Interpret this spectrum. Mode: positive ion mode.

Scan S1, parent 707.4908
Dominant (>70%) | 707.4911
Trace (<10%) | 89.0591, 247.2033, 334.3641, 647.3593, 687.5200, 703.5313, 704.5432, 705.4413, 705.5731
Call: Ion formula probably C35H72NaO12+. Another ion of the same compound would help confirm this. Retention 414 s.

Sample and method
Sample origin: Homo sapiens
Mass spectrometer: maXis
Study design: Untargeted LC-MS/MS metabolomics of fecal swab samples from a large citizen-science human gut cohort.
Material: feces
Clinical group: unhealthy (not otherwise specified)
Extract: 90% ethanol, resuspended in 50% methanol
Data set: AmericanGut3K dataset
Repository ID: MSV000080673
